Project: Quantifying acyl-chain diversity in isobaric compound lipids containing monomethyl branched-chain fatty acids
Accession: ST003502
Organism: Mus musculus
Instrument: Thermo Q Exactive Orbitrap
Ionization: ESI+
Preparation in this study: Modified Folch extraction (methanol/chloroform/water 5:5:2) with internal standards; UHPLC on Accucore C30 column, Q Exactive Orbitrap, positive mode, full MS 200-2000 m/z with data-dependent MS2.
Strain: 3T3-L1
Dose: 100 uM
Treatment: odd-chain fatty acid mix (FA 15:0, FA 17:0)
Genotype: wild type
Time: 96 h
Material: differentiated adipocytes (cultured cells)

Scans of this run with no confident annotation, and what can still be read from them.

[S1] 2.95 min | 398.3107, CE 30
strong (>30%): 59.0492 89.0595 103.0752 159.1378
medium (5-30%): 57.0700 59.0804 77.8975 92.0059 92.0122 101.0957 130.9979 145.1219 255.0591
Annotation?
Likely formula C19H40O7 ([M+NH4]+, ion C19H44NO7+).
Assigned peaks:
- 159.1378: C9H19O2+
- 145.1219: C8H17O2+
- 103.0752: C5H11O2+
- 101.0957: C6H13O+
- 89.0595: C4H9O2+
- 59.0492: C3H7O+
- 57.0700: C4H9+

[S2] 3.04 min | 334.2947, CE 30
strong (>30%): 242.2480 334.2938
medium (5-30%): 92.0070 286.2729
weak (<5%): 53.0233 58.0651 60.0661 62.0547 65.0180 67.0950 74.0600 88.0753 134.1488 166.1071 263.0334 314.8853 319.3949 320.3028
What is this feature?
Ion formula C18H40NO4+; adduct and structure open. Class: Organonitrogen compounds. This scan alone may not settle the call.
Assigned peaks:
- 334.2938: C18H40NO4+ (precursor)
- 286.2729: C17H36NO2+ loss of CH4O2
- 242.2480: C15H32NO+ loss of C3H8O3
- 166.1071: C6H16NO4+ loss of C12H24
- 88.0753: C4H10NO+
- 74.0600: C3H8NO+
- 58.0651: C3H8N+
Ranked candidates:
- CCCCCCCCCCCC[N+](CO)(CCO)CC(O)CO as [M]+ (in silico): 8%
- 3-[2,3-dihydroxypropyl(dodecyl)amino]propane-1,2-diol, CCCCCCCCCCCCN(CC(O)CO)CC(O)CO as [M+H]+: 6%
- something else: 86%

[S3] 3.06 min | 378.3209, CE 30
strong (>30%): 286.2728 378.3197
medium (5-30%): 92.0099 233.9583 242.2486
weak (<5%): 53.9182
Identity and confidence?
Tentative formulas, best first: C20H44NO5+ 0.55. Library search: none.

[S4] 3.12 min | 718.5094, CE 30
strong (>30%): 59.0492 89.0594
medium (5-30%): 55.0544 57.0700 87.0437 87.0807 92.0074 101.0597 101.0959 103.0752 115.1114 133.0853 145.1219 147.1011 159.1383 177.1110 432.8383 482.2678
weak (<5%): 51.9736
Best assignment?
Tentative formulas, best first: C38H72NO11+ 0.87. Under C38H72NO11+: peaks explained: 159.1383 C9H19O2+, 147.1011 C7H15O3+, 145.1219 C8H17O2+, 115.1114 C7H15O+, 103.0752 C5H11O2+, 101.0959 C6H13O+, 101.0597 C5H9O2+, 87.0807 C5H11O+, 87.0437 C4H7O2+, 59.0492 C3H7O+, 57.0700 C4H9+, 55.0544 C4H7+. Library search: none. The spectrum may be mixed.

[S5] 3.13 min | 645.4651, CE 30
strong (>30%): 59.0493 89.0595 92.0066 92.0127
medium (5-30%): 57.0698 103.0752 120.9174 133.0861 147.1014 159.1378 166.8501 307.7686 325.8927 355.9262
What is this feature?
By mass alone: 159.1378 C9H19O2+, 147.1014 C7H15O3+, 133.0861 C6H13O3+, 103.0752 C5H11O2+, 89.0595 C4H9O2+, 59.0493 C3H7O+, 57.0698 C4H9+. Commonly read as 133.0861 (polyethylene glycol unit), 89.0595 (polyethylene glycol unit), though other structures fit. No formula scored well. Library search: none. The spectrum may be mixed.

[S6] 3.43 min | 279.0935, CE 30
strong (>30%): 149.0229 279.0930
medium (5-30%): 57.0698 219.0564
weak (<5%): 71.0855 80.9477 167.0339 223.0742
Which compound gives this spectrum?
Best ion formula, uncertain: C18H16OP+. The call may need more than this one scan. Much of the strong signal is not assigned to this ion. The spectrum may be mixed.

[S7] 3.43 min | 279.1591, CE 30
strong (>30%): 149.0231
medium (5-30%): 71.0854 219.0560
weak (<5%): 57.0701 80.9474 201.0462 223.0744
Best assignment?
[M+H]+ of C16H22O4; probably Dibutyl phthalate, CCCCOC(=O)c1ccccc1C(=O)OCCCC or a near isomer. Class: Benzene and substituted derivatives.
Assigned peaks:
- 149.0231: C8H5O3+ loss of C8H18O
- 71.0854: C5H11+
Ranked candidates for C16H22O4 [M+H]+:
- Dibutyl phthalate, CCCCOC(=O)c1ccccc1C(=O)OCCCC: 81%
- Diisobutyl phthalate, CC(C)COC(=O)c1ccccc1C(=O)OCC(C)C: 6%
- something else: 13%

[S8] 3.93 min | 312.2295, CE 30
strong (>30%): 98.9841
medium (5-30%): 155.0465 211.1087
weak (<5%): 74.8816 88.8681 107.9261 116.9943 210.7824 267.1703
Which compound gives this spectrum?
Likely formula C14H31O4P ([M+NH4]+, ion C14H35NO4P+). Class: Organic phosphoric acids and derivatives.
Assigned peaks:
- 211.1087: C8H20O4P+ loss of C6H15N
- 155.0465: C4H12O4P+ loss of C10H23N
- 98.9841: H4O4P+
Ranked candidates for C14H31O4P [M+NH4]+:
- dibutyl hexyl phosphate, CCCCCCOP(=O)(OCCCC)OCCCC: 11%
- butyl ethyl octyl phosphate, CCCCCCCCOP(=O)(OCC)OCCCC: 4%
- something else: 85%

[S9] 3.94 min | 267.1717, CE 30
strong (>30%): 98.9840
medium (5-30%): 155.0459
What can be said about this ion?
[M+H]+ of C12H27O4P, probably Tributyl phosphate, CCCCOP(=O)(OCCCC)OCCCC. Class: Organic phosphoric acids and derivatives.
Assigned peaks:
- 155.0459: C4H12O4P+ loss of C8H16
- 98.9840: H4O4P+ loss of C12H24
Ranked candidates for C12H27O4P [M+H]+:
- Tributyl phosphate, CCCCOP(=O)(OCCCC)OCCCC: 75%
- Triisobutyl phosphate, CC(C)COP(=O)(OCC(C)C)OCC(C)C: 6%
- something else: 19%

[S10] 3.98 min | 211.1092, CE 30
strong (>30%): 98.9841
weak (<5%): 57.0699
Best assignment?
[M+H]+ of C8H19O4P; best candidate, uncertain: Di-n-butyl phosphate, CCCCOP(=O)(O)OCCCC. Class: Organic phosphoric acids and derivatives.
Assigned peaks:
- 98.9841: H4O4P+ loss of C8H16
Ranked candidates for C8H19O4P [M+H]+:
- Di-n-butyl phosphate, CCCCOP(=O)(O)OCCCC: 62%
- bis(2-methylpropyl) hydrogen phosphate, CC(C)COP(=O)(O)OCC(C)C: 5%
- something else: 33%

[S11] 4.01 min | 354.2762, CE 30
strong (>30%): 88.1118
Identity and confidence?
Best ion formula, uncertain: C19H41KNO2+. Another ion of the same compound would help confirm this.
Assigned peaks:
- 88.1118: C5H14N+

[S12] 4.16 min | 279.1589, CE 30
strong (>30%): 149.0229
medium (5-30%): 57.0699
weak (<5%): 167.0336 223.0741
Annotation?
[M+H]+ of C16H22O4; best candidate, uncertain: MEHP, CCCCC(CC)COC(=O)c1ccccc1C(=O)O. Class: Benzene and substituted derivatives.
Assigned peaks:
- 149.0229: C8H5O3+ loss of C8H18O
- 57.0699: C4H9+
Ranked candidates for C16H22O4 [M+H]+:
- MEHP, CCCCC(CC)COC(=O)c1ccccc1C(=O)O: 66%
- Octyl hydrogen phthalate, CCCCCCCCOC(=O)c1ccccc1C(=O)O: 4%
- something else: 30%

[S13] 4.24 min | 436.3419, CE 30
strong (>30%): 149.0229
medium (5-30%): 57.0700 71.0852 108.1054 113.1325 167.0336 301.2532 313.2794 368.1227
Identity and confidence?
Likely formula C26H42O4 ([M+NH4]+, ion C26H46NO4+). Class: Benzene and substituted derivatives.
Assigned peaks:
- 167.0336: C8H7O4+
- 149.0229: C8H5O3+
- 113.1325: C8H17+
- 71.0852: C5H11+
- 57.0700: C4H9+
Ranked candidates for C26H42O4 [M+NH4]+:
- Dinonyl phthalate, CCCCCCCCCOC(=O)c1ccccc1C(=O)OCCCCCCCCC: 11%
- Octyl decyl phthalate, CCCCCCCCCCOC(=O)c1ccccc1C(=O)OCCCCCCCC: 5%
- 1-O-heptyl 2-O-undecyl benzene-1,2-dicarboxylate, CCCCCCCCCCCOC(=O)c1ccccc1C(=O)OCCCCCCC: 4%
- bis(2-ethylheptyl) benzene-1,2-dicarboxylate, CCCCCC(CC)COC(=O)c1ccccc1C(=O)OCC(CC)CCCCC: 3%
- something else: 77%

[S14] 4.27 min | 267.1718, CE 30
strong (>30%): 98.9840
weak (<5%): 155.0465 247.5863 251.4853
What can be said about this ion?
[M+H]+ of C12H27O4P, probably Tributyl phosphate, CCCCOP(=O)(OCCCC)OCCCC. Class: Organic phosphoric acids and derivatives.
Assigned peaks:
- 155.0465: C4H12O4P+ loss of C8H16
- 98.9840: H4O4P+ loss of C12H24
Ranked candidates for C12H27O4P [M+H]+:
- Tributyl phosphate, CCCCOP(=O)(OCCCC)OCCCC: 75%
- Triisobutyl phosphate, CC(C)COP(=O)(OCC(C)C)OCC(C)C: 6%
- something else: 19%

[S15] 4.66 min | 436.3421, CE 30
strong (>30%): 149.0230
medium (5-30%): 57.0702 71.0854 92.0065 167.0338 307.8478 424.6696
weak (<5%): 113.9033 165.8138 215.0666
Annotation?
Likely formula C26H42O4 ([M+NH4]+, ion C26H46NO4+). Class: Benzene and substituted derivatives.
Assigned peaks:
- 167.0338: C8H7O4+
- 149.0230: C8H5O3+
- 71.0854: C5H11+
- 57.0702: C4H9+
Ranked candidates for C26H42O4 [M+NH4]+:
- Dinonyl phthalate, CCCCCCCCCOC(=O)c1ccccc1C(=O)OCCCCCCCCC: 11%
- Octyl decyl phthalate, CCCCCCCCCCOC(=O)c1ccccc1C(=O)OCCCCCCCC: 5%
- 1-O-heptyl 2-O-undecyl benzene-1,2-dicarboxylate, CCCCCCCCCCCOC(=O)c1ccccc1C(=O)OCCCCCCC: 4%
- bis(2-ethylheptyl) benzene-1,2-dicarboxylate, CCCCCC(CC)COC(=O)c1ccccc1C(=O)OCC(CC)CCCCC: 3%
- something else: 77%

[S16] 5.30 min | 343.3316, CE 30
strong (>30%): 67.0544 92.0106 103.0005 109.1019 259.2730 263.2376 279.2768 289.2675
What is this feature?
Best ion formula, uncertain: C20H43N2O2+. Much of the strong signal is not assigned to this ion.

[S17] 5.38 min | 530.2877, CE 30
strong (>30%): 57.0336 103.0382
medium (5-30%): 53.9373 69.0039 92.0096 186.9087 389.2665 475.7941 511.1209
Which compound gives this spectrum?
Best ion formula, uncertain: C26H45NO8P+. This scan alone may not settle the call.
Assigned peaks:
- 389.2665: C24H37O4+ loss of C2H8NO4P
- 103.0382: C4H7O3+
- 57.0336: C3H5O+

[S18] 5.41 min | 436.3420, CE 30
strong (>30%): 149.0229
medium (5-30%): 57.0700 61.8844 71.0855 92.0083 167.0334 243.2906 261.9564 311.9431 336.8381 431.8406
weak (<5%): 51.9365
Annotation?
By mass alone: 71.0855 C5H11+, 57.0700 C4H9+. No formula scored well. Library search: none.

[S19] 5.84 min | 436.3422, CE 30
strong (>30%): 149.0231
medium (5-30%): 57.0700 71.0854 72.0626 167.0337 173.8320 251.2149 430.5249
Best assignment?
Likely formula C26H42O4 ([M+NH4]+, ion C26H46NO4+). Class: Benzene and substituted derivatives.
Assigned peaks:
- 167.0337: C8H7O4+
- 149.0231: C8H5O3+
- 71.0854: C5H11+
- 57.0700: C4H9+
Ranked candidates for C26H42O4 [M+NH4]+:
- Dinonyl phthalate, CCCCCCCCCOC(=O)c1ccccc1C(=O)OCCCCCCCCC: 11%
- Octyl decyl phthalate, CCCCCCCCCCOC(=O)c1ccccc1C(=O)OCCCCCCCC: 5%
- 1-O-heptyl 2-O-undecyl benzene-1,2-dicarboxylate, CCCCCCCCCCCOC(=O)c1ccccc1C(=O)OCCCCCCC: 4%
- bis(2-ethylheptyl) benzene-1,2-dicarboxylate, CCCCCC(CC)COC(=O)c1ccccc1C(=O)OCC(CC)CCCCC: 3%
- something else: 77%
